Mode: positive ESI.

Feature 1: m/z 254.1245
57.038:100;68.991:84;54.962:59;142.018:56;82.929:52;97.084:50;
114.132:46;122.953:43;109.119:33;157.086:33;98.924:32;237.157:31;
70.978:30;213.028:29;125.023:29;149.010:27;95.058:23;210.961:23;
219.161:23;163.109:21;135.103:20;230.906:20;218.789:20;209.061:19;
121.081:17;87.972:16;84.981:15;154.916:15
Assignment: Unknown. tR 57.3 min.

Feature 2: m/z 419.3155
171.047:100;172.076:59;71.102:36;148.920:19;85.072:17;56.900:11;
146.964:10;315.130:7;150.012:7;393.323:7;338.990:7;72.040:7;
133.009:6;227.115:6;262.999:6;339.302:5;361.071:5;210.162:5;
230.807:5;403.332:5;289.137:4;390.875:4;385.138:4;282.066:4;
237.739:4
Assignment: Best ion formula, uncertain: C26H43O4+. This scan alone may not settle the call. Much of the strong signal is not assigned to this ion. tR 57.3 min.

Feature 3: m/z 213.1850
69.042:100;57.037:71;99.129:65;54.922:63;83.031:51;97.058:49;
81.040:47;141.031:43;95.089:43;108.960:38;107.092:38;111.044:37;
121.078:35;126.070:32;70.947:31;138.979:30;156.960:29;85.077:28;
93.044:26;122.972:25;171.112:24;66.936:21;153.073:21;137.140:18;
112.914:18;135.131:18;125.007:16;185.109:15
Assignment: No confident match or formula. tR 57.4 min.

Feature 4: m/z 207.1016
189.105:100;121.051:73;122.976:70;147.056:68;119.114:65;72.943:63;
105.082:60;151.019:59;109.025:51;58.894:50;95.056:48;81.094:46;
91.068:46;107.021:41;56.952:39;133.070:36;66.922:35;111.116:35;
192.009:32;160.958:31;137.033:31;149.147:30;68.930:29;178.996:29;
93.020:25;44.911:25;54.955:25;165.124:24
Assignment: Best ion formula, uncertain: C12H15O3+. Much of the strong signal is not assigned to this ion. tR 57.4 min.

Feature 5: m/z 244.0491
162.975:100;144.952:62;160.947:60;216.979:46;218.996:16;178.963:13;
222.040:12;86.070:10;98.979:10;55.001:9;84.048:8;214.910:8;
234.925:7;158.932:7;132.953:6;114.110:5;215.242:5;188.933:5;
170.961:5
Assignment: Reads as inorganic or metal-containing ion. tR 57.4 min.

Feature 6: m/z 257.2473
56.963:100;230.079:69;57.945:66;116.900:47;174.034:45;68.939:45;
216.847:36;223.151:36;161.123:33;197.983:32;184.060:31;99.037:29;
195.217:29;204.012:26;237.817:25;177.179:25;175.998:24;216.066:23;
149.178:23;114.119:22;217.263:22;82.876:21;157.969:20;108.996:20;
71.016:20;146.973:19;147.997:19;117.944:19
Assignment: Best ion formula, uncertain: C16H33O2+. Much of the strong signal is not assigned to this ion. tR 57.4 min.

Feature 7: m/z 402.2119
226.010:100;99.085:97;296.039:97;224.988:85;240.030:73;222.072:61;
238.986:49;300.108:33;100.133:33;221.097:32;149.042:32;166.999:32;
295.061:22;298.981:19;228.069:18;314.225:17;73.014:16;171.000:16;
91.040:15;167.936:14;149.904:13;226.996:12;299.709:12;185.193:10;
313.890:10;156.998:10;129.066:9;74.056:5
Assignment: Reads as siloxane background ion. This scan alone may not settle the call. tR 57.5 min.

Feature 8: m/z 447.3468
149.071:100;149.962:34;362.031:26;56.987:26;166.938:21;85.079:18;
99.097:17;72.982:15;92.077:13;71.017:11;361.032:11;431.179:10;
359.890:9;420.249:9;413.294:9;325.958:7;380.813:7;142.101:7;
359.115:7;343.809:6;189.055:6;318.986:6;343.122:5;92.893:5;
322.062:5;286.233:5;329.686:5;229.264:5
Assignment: Composition C28H47O4+; not identified further. This scan alone may not settle the call. Much of the strong signal is not assigned to this ion. tR 57.5 min.

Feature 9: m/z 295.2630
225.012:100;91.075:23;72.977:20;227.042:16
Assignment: Reads as siloxane background ion. This scan alone may not settle the call. tR 57.5 min.

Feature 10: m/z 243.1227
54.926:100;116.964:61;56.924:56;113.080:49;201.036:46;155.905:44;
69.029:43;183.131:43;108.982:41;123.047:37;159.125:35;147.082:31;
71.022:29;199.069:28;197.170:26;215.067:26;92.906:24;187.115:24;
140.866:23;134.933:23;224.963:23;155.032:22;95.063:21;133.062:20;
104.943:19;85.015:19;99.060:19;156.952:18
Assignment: Best ion formula, uncertain: C12H19O5+. This ion alone may not settle the call. Much of the strong signal is not assigned to this ion. tR 57.5 min.

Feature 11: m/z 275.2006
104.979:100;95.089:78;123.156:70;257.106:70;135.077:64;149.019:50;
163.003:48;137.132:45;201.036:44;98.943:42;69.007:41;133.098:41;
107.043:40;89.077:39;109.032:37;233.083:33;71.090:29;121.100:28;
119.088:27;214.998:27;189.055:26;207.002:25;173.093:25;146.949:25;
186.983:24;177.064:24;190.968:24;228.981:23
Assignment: Best ion formula, uncertain: C18H27O2+. Much of the strong signal is not assigned to this ion. tR 57.5 min.

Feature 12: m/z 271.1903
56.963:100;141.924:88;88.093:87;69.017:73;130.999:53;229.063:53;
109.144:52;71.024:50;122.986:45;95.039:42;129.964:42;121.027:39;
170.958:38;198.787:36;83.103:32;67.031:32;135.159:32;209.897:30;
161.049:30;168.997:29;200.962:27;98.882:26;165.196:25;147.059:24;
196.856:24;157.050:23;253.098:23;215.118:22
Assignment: Best ion formula, uncertain: C15H27O4+. Much of the strong signal is not assigned to this ion. tR 57.5 min.

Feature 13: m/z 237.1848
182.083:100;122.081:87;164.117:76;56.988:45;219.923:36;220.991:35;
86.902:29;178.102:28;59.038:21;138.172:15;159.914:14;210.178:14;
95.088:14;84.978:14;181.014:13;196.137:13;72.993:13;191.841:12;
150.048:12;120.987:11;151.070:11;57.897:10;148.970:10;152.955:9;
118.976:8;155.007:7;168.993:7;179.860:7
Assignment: Best ion formula, uncertain: C15H25O2+. Much of the strong signal is not assigned to this ion. tR 57.5 min.

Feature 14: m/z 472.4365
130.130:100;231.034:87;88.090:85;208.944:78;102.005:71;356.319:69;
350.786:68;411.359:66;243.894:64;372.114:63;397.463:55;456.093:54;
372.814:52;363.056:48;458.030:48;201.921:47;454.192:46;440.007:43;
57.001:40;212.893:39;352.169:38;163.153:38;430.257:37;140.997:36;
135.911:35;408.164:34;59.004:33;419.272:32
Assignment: Best ion formula, uncertain: C28H58NO4+. This scan alone may not settle the call. Much of the strong signal is not assigned to this ion. tR 57.5 min.

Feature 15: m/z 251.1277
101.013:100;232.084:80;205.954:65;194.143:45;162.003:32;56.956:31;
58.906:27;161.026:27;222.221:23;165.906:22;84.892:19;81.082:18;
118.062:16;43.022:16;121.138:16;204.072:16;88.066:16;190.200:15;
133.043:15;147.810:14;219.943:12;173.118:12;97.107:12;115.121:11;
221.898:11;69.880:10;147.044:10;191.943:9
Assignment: Best ion formula, uncertain: C14H19O4+. Much of the strong signal is not assigned to this ion. tR 57.5 min.

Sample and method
Sample origin: Homo sapiens
MS platform: Orbitrap Eclipse
This injection: material: plasma (NIST SRM 1950 reference material); method: MS/MS in quadrupole linear ion trap
Project: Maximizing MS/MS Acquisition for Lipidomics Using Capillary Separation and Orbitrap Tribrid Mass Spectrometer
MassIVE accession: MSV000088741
